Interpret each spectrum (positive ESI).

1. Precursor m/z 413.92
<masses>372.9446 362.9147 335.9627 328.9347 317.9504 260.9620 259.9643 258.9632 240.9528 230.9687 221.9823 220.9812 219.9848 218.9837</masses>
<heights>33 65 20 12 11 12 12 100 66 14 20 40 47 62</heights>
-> Likely inorganic or metal-containing ion. Retention time: 34 s.

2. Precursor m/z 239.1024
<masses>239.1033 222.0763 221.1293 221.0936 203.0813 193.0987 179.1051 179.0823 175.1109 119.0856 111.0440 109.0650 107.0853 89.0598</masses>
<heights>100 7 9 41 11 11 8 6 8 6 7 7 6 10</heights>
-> Small ions: 119.0856 C9H11+, 111.0440 C6H7O2+, 109.0650 C7H9O+, 107.0853 C8H11+, 89.0598 C4H9O2+. Retention time: 71 s.

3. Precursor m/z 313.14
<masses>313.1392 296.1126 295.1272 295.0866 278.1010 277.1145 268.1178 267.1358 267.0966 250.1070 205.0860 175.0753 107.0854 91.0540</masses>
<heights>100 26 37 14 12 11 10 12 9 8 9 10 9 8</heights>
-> Small ions: 107.0854 C8H11+, 91.0540 C7H7+. Retention time: 132 s.

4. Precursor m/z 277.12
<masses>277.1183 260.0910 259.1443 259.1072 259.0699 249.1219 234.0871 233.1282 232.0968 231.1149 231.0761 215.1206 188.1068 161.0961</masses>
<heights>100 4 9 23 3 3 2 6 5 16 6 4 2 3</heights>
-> Unassigned. Retention time: 135 s.

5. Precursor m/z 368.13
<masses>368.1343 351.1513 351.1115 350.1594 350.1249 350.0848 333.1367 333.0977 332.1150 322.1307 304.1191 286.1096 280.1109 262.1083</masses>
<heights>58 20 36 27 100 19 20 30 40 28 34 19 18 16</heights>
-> No annotation. Retention time: 160 s.

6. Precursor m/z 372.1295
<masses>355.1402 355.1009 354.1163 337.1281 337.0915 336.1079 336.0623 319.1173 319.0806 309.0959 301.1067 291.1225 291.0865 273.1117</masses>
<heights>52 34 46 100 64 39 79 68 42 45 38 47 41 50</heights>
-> No annotation. Retention time: 182 s.

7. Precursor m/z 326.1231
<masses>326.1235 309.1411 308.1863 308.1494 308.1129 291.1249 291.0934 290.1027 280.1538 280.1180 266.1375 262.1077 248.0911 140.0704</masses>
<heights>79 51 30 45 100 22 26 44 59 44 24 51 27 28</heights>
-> Small ions: 140.0704 C7H10NO2+. Retention time: 192 s.

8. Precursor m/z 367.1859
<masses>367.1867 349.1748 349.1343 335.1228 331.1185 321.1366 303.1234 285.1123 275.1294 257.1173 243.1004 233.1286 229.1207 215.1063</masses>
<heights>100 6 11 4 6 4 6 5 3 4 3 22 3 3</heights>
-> No annotation. Retention time: 229 s.

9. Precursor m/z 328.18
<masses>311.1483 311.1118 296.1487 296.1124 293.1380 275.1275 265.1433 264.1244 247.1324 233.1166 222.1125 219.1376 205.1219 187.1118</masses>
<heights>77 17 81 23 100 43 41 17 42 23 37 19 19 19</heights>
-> Not annotated. Retention time: 326 s.

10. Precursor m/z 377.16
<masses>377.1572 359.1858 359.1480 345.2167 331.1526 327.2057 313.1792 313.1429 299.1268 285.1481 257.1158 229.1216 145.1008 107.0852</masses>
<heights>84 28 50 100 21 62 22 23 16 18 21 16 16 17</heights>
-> Small ions: 107.0852 C8H11+. Retention time: 409 s.

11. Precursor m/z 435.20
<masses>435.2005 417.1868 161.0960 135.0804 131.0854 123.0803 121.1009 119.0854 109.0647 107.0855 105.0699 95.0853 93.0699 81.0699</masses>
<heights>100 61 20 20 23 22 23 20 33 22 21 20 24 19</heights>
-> Small ions: 135.0804 C9H11O+, 131.0854 C10H11+, 123.0803 C8H11O+, 121.1009 C9H13+, 119.0854 C9H11+, 109.0647 C7H9O+, 107.0855 C8H11+, 105.0699 C8H9+, 95.0853 C7H11+, 93.0699 C7H9+, 81.0699 C6H9+. Retention time: 479 s.

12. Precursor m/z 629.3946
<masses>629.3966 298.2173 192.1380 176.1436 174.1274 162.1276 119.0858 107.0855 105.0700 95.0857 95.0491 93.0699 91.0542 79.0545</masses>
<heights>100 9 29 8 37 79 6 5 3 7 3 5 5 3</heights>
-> Small ions: 174.1274 C12H16N+, 162.1276 C11H16N+, 119.0858 C9H11+, 107.0855 C8H11+, 95.0857 C7H11+, 93.0699 C7H9+, 91.0542 C7H7+. Retention time: 493 s.

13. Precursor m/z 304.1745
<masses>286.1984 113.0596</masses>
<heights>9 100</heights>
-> Small ions: 113.0596 C6H9O2+. Retention time: 518 s.

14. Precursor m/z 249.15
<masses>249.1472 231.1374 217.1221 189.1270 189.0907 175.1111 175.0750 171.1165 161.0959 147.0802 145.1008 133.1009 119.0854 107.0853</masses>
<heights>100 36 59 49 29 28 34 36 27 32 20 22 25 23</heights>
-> Small ions: 171.1165 C13H15+, 119.0854 C9H11+, 107.0853 C8H11+. Retention time: 573 s.

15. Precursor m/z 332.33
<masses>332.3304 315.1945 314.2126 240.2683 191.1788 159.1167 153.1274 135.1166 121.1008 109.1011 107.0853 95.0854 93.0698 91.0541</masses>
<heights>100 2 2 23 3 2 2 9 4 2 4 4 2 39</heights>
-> Small ions: 135.1166 C10H15+, 121.1008 C9H13+, 109.1011 C8H13+, 107.0853 C8H11+, 95.0854 C7H11+, 93.0698 C7H9+, 91.0541 C7H7+. Retention time: 579 s.

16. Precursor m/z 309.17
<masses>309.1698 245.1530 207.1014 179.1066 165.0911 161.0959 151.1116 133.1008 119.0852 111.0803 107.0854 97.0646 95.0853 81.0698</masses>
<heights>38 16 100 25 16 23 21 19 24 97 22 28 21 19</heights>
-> Small ions: 165.0911 C10H13O2+, 151.1116 C10H15O+, 119.0852 C9H11+, 111.0803 C7H11O+, 107.0854 C8H11+, 97.0646 C6H9O+, 95.0853 C7H11+, 81.0698 C6H9+. Retention time: 585 s.

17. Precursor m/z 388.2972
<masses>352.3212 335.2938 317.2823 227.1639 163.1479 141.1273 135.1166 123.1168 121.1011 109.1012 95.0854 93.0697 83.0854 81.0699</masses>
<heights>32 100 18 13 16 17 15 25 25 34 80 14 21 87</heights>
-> Small ions: 163.1479 C12H19+, 141.1273 C9H17O+, 135.1166 C10H15+, 123.1168 C9H15+, 121.1011 C9H13+, 109.1012 C8H13+, 95.0854 C7H11+, 93.0697 C7H9+, 83.0854 C6H11+, 81.0699 C6H9+. Retention time: 662 s.
